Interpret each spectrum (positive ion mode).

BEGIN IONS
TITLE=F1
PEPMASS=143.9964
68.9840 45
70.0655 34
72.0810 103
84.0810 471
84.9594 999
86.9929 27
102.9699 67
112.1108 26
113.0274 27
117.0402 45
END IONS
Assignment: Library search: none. No confident formula. It comes off at 0.2 min.

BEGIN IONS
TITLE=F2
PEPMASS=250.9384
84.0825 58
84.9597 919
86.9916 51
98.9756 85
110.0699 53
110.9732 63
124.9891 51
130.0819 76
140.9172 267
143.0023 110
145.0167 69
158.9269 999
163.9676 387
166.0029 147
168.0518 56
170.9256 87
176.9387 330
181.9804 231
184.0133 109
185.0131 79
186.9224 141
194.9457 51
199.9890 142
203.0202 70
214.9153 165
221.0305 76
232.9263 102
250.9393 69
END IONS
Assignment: Reads as inorganic or metal-containing ion. It comes off at 0.2 min.

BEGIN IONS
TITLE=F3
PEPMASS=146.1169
60.0827 38
70.0657 28
72.0810 50 C4H10N+
84.0432 46 C4H6NO+
84.0806 186 C5H10N+
84.9581 36
87.0437 999 C4H7O2+
88.0470 58
144.1015 135
146.1171 330 C7H16NO2+ (precursor)
END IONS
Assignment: Tentatively Acetylcholine, CC(=O)OCC[N+](C)(C)C (C7H16NO2, [M]+). It comes off at 0.3 min.
Structure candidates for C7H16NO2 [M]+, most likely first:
- 0.57 Acetylcholine, CC(=O)OCC[N+](C)(C)C
- 0.09 Deoxycarnitine, C[N+](C)(C)CCCC(=O)O
- 0.34 something else

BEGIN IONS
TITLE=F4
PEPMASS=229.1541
70.0651 243 C4H8N+
84.0437 27
84.0807 51 C5H10N+
84.9596 92
88.0765 47
96.0803 79 C6H10N+
98.0586 28
98.9750 72
100.0752 21
102.9710 22
110.0701 98
110.9746 31
114.0566 91
114.0909 58 C6H12NO+
116.0702 53 C5H10NO2+
124.0754 61 C7H10NO+
125.0702 24
126.0920 23
142.0859 999 C7H12NO2+
143.0895 89
163.9687 20
170.0811 31
181.9806 21
229.1546 780 C11H21N2O3+ (precursor)
END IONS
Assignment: Tentatively Tmap, CC(C(=O)N1CCCC1C(=O)[O-])[N+](C)(C)C (C11H21N2O3, [M]+). It comes off at 0.3 min.
Structure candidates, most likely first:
- 0.64 Tmap, CC(C(=O)N1CCCC1C(=O)[O-])[N+](C)(C)C as [M]+
- 0.03 C[N+](C)(C)CCC(=O)N1CCCC1C(=O)O as [M]+ (in silico)
- 0.33 something else

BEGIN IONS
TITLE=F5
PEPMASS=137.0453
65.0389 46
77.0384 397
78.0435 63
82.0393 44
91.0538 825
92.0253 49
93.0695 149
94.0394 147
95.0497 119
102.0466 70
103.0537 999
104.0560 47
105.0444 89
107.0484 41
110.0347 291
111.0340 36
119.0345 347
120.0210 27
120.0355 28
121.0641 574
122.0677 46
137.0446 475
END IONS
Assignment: Composition C5H5N4O+; not identified further. Much of the strong signal is not assigned to this ion. It comes off at 0.4 min.

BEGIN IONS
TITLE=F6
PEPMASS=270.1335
91.0527 46
93.0695 62 C7H9+
99.0448 20
103.0536 70 C8H7+
110.0341 76
110.0718 43
114.0550 21
117.0540 24
119.0481 31
121.0643 999 C8H9O+
122.0676 65
123.0433 53 C7H7O2+
132.0646 58 C5H10NO3+
134.0467 23
135.0287 230 C4H7O5+
136.0758 165 C8H10NO+
137.0449 482 C4H9O5+
137.0779 31
138.0480 27
147.0446 33
152.0558 963 C4H10NO5+
153.0399 47
153.0597 89
165.0538 82 C9H9O3+
252.1224 170 C13H18NO4+
253.1298 21
END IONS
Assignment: Ion C13H20NO5+, likely [M+H]+ of C13H19NO5; structure open. Likely class: Phenols. A better scan would help confirm this. It comes off at 0.5 min.

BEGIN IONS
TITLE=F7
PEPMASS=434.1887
86.0602 113 C4H8NO+
86.0966 48 C5H12N+
114.0552 45 C5H8NO2+
127.0866 153 C6H11N2O+
151.0861 56 C8H11N2O+
159.0543 56 C9H7N2O+
169.0968 600 C8H13N2O2+
173.0916 222 C7H13N2O3+
183.1129 81 C9H15N2O2+
185.1278 49 C9H17N2O2+
201.0704 352
231.1344 182 C10H19N2O4+
240.1694 100 C12H22N3O2+
257.1978 126
266.0984 55 C9H20N3O2S2+
272.1399 72 C15H18N3O2+
289.1692 118 C12H25N4O2S+
304.1207 46 C14H18N5OS+
306.1263 78 C15H20N3O2S+
323.1581 115
344.1833 105 C16H30N3OS2+
374.1646 72 C15H28N5O2S2+
376.1631 72
392.1782 142 C15H30N5O3S2+
393.1860 80
416.1779 53 C17H30N5O3S2+
417.1691 70
434.1895 999 C17H32N5O4S2+ (precursor)
END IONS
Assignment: Ion C17H32N5O4S2+, likely [M+H]+ of C17H31N5O4S2; structure open. A better scan would help confirm this. It comes off at 0.6 min.

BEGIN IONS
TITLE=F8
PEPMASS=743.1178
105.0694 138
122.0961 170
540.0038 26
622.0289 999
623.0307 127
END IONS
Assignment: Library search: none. No confident formula. By mass alone: 122.0961 C8H12N+, 105.0694 C8H9+. It comes off at 0.9 min.

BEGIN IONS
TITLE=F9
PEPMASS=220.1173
79.0534 42 C6H7+
90.0564 27
96.0810 27
103.0542 90 C8H7+
104.0566 22
105.0693 999 C8H9+
106.0734 128
106.9915 27
120.0792 143
122.0966 166 C8H12N+
140.9600 23
142.0857 49 C7H12NO2+
149.0227 29
202.1055 32
END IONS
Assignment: [M+H]+ of C9H17NO5, probably pantothenic acid, CC(C)(CO)C(O)C(=O)NCCC(=O)O. Likely class: Organooxygen compounds. It comes off at 1.0 min.
Structure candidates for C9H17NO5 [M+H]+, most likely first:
- 0.77 pantothenic acid, CC(C)(CO)C(O)C(=O)NCCC(=O)O
- 0.23 something else

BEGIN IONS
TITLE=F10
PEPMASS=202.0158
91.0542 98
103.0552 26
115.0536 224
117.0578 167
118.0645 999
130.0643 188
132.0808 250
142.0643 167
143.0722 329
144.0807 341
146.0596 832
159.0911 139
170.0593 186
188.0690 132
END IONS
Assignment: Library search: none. No confident formula. It comes off at 1.6 min.

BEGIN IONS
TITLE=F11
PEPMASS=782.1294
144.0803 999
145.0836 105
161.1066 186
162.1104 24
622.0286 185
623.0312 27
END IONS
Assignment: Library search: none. No confident formula. By mass alone: 161.1066 C10H13N2+, 144.0803 C10H10N+. It comes off at 2.0 min.

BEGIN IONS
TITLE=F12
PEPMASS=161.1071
91.0535 51 C7H7+
103.0545 56 C8H7+
115.0536 177 C9H7+
116.0528 33
117.0687 254 C9H9+
118.0677 22
127.0532 59
128.0510 31
142.0634 30
143.0726 467 C10H9N+•
144.0802 999 C10H10N+
145.0838 104
155.0587 65
END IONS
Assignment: [M+H]+ of C10H12N2, probably Tryptamine, NCCc1c[nH]c2ccccc12. Likely class: Indoles and derivatives. It comes off at 2.1 min.
Structure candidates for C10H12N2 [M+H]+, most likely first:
- 0.83 Tryptamine, NCCc1c[nH]c2ccccc12
- 0.17 something else

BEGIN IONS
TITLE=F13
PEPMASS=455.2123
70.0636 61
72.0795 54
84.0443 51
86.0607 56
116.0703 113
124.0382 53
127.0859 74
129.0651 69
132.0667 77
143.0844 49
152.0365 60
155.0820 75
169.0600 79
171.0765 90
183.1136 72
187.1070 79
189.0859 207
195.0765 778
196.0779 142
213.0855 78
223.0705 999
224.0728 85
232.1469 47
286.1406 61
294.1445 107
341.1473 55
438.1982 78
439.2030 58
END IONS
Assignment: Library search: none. No confident formula. By mass alone: 169.0600 C7H9N2O3+, 129.0651 C5H9N2O2+, 116.0703 C5H10NO2+, 86.0607 C4H8NO+, 84.0443 C4H6NO+. It comes off at 2.3 min.

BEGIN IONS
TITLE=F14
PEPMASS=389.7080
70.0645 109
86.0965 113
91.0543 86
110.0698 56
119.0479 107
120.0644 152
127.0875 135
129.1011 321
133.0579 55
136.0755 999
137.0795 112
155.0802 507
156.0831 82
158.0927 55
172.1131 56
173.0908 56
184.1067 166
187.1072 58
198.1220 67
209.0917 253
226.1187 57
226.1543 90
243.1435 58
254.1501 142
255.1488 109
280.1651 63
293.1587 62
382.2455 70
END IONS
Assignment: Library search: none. No confident formula. By mass alone: 173.0908 C7H13N2O3+, 136.0755 C8H10NO+, 120.0644 C4H10NO3+, 91.0543 C7H7+, 86.0965 C5H12N+, 70.0645 C4H8N+. It comes off at 2.4 min.

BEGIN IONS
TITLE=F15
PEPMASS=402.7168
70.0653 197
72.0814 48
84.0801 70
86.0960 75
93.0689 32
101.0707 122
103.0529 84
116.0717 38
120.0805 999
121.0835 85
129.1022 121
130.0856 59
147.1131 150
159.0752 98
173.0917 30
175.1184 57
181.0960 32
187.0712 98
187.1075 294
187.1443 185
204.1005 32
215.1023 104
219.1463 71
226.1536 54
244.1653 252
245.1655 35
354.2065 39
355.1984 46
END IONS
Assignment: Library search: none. No confident formula. By mass alone: 159.0752 C6H11N2O3+, 129.1022 C6H13N2O+, 120.0805 C8H10N+, 101.0707 C4H9N2O+, 86.0960 C5H12N+, 84.0801 C5H10N+, 70.0653 C4H8N+. It comes off at 2.5 min.

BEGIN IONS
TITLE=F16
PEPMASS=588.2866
70.0670 42
86.0967 48 C5H12N+
102.0544 29
129.0682 33
129.1022 24
156.0768 26
171.1107 56
197.1272 56 C10H17N2O2+
198.1299 26
199.1062 51 C9H15N2O3+
215.1385 329 C10H19N2O3+
216.1409 56
225.1218 50 C11H17N2O3+
227.1020 35
231.1346 24
243.1337 122 C11H19N2O4+
244.1368 27
245.1124 999 C10H17N2O5+
246.1167 118
247.1186 30
302.1360 22
326.1707 110 C15H24N3O5+
328.1539 29
329.1491 33
344.1780 34
346.1605 116 C14H24N3O7+
347.1616 29
552.2733 23
END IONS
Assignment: Ion C25H42N5O11+, likely [M+H]+ of C25H41N5O11; structure open. Likely class: Polypeptides. It comes off at 2.5 min.
Structure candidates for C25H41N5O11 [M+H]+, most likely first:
- 0.13 CCC(C)C(NC(=O)C(N)CCC(=O)O)C(=O)NC(C(=O)N1CCCC1C(=O)NC(CCC(=O)O)C(=O)O)C(C)O (in silico)
- 0.06 CC(C)CC(NC(=O)C(N)CCC(=O)O)C(=O)NC(C(=O)N1CCCC1C(=O)NC(CCC(=O)O)C(=O)O)C(C)O (in silico)
- 0.81 something else

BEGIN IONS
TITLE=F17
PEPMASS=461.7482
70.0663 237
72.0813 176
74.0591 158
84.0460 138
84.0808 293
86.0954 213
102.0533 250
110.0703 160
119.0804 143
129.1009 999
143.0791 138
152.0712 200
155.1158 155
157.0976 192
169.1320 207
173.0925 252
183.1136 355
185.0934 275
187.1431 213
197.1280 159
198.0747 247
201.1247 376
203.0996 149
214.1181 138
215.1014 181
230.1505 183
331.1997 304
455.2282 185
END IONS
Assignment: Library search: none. No confident formula. By mass alone: 119.0804 C4H11N2O2+, 110.0703 C5H8N3+, 86.0954 C5H12N+, 84.0808 C5H10N+, 74.0591 C3H8NO+, 72.0813 C4H10N+. It comes off at 2.5 min.

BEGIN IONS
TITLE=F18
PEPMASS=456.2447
70.0648 143 C4H8N+
84.0441 68 C4H6NO+
84.0819 44
86.0958 166 C5H12N+
102.0546 141 C4H8NO2+
116.0697 196 C5H10NO2+
120.0818 84
127.0855 70 C6H11N2O+
129.1013 106 C6H13N2O+
136.0743 61
141.0655 52 C6H9N2O2+
155.0811 72 C7H11N2O2+
173.0918 166 C7H13N2O3+
183.0768 71 C8H11N2O3+
195.0770 837
195.1127 63 C10H15N2O2+
196.0807 49
201.0842 107 C6H11N5O3+•
223.0707 999 C10H11N2O4+
224.0729 75
232.1408 47
239.1485 47
240.1350 89
245.1133 411 C10H17N2O5+
294.1447 111 C14H20N3O4+
322.1434 54
342.1653 584 C15H24N3O6+
343.1665 51
END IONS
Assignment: Best ion formula, uncertain: C20H34N5O7+. This spectrum alone may not be enough to confirm it. It comes off at 2.5 min.

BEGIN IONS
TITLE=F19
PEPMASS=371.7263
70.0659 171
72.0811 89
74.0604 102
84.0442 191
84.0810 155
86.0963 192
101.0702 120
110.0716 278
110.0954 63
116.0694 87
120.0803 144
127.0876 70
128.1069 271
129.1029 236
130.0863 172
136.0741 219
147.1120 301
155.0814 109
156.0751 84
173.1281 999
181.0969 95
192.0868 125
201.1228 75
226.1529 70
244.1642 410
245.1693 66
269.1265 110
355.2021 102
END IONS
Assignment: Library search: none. No confident formula. By mass alone: 147.1120 C6H15N2O2+, 130.0863 C6H12NO2+, 128.1069 C7H14NO+, 120.0803 C8H10N+, 116.0694 C5H10NO2+, 110.0954 C7H12N+, 101.0702 C4H9N2O+, 86.0963 C5H12N+, 84.0810 C5H10N+, 84.0442 C4H6NO+, 74.0604 C3H8NO+, 72.0811 C4H10N+. It comes off at 2.5 min.

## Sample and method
Source: Acinonyx jubatus
Mass spectrometer: maXis
Preparation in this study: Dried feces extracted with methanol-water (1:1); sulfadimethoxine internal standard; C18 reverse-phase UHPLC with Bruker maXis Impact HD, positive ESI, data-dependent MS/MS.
Sample: health: unhealthy; material: feces; time: Day 18; method: C18 positive ESI maXis
Dataset: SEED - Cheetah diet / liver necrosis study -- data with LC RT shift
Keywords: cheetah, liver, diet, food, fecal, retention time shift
